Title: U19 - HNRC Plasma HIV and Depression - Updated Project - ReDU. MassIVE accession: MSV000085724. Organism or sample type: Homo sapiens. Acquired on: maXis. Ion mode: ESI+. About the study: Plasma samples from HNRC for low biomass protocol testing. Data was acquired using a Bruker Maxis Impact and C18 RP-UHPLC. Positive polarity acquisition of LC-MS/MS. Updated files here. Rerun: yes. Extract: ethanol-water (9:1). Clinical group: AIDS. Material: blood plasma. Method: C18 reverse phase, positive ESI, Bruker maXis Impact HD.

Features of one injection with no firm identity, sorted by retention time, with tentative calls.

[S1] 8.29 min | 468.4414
102.091, 98 <C5H12NO+> / 109.102, 51 <C8H13+> / 123.119, 56 / 141.128, 45 / 147.114, 44 / 188.072, 43 / 279.233, 43 / 311.294, 638 <C20H39O2+> / 312.299, 171 / 328.322, 157 <C20H42NO2+> / 368.353, 1000 <C23H46NO2+> / 369.354, 320 / 403.353, 56 / 431.349, 65 / 468.440, 576 <C29H58NO3+ (precursor)>
Annotation: [M+H]+ of C29H57NO3; a weak lead is CCCCCCCCCCCCCCCCCC(=O)OCCN1C(C)(C)CC(O)CC1(C)C or something close to it. Likely class: Fatty Acyls. A better scan would help confirm this. Estimated probability 0.70.
Structure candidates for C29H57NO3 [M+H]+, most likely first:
- CCCCCCCCCCCCCCCCCC(=O)OCCN1C(C)(C)CC(O)CC1(C)C: 0.70
- not listed: 0.30

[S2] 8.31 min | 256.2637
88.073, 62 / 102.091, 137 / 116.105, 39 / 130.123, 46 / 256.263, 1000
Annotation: Ion formula C16H34NO+; adduct and structure open. A better scan would help confirm this.

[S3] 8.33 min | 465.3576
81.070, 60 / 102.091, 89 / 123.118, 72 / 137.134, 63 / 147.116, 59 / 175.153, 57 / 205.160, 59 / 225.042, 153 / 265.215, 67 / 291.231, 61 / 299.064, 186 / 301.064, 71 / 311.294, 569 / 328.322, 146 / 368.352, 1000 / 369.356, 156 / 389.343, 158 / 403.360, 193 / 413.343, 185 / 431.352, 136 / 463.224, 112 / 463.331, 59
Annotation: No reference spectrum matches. Formula: undetermined. Low-mass fragments fit 147.116 C11H15+, 102.091 C5H12NO+, 81.070 C6H9+.

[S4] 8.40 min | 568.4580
102.090, 68 <C5H12NO+> / 123.116, 184 <C9H15+> / 311.295, 324 <C20H39O2+> / 312.298, 69 / 368.353, 1000 <C23H46NO2+> / 369.358, 270 / 370.357, 49 / 394.369, 55 <C25H48NO2+> / 568.456, 312 <C33H62NO6+ (precursor)>
Annotation: Ion C33H62NO6+, likely [M+H]+ of C33H61NO6; structure open. Estimated probability 0.85.
Structure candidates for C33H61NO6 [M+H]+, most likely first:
- CCCCCCCCCCCCCCCCCC(=O)OCCN1C(C)(C)CC(OC(=O)CCC(=O)O)CC1(C)C (in silico): 0.21
- not listed: 0.79

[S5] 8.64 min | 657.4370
149.059, 158 <C9H9O2+> / 163.111, 233 <C11H15O+> / 205.122, 50 <C13H17O2+> / 219.174, 132 <C15H23O+> / 259.171, 132 / 260.173, 52 / 267.122, 801 <C14H19O5+> / 268.127, 185 / 323.186, 1000 <C18H27O5+> / 324.191, 147 / 415.174, 260 <C23H27O7+> / 416.182, 77 / 433.187, 158 <C23H29O8+> / 434.194, 41 / 471.235, 156 <C27H35O7+> / 472.249, 55 / 527.304, 176 / 528.294, 63
Annotation: [M+H]+ of C39H60O8; best candidate, uncertain: CC(C)(C)c1cc(CCC(=O)OCC(CO)(CO)COC(=O)CCc2cc(C(C)(C)C)c(O)c(C(C)(C)C)c2)cc(C(C)(C)C)c1O. Estimated probability 0.65.
Structure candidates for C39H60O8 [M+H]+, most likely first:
- CC(C)(C)c1cc(CCC(=O)OCC(CO)(CO)COC(=O)CCc2cc(C(C)(C)C)c(O)c(C(C)(C)C)c2)cc(C(C)(C)C)c1O: 0.65
- CC(C)(C)c1cc(CCC(=O)OCC(C)(COC(=O)CCc2cc(C(C)(C)C)c(O)c(C(C)(C)C)c2)C(O)O)cc(C(C)(C)C)c1O: 0.07
- not listed: 0.28

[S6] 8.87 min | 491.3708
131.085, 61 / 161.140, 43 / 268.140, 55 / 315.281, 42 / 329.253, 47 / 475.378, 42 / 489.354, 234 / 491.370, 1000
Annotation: Tentative composition C30H51O5+. A better scan would help confirm this.

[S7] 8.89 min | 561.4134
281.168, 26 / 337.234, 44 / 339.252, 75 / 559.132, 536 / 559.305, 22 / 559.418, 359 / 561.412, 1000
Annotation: Tentative composition C34H57O6+. A better scan would help confirm this.

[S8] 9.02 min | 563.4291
247.165, 173 <C14H24NaO2+> / 248.172, 48 / 339.251, 1000 / 340.253, 205 / 341.260, 59 / 561.131, 57 / 561.412, 94 / 563.427, 340 <C32H60NaO6+ (precursor)>
Annotation: Tentative composition C32H60NaO6+. Estimated probability 0.59.
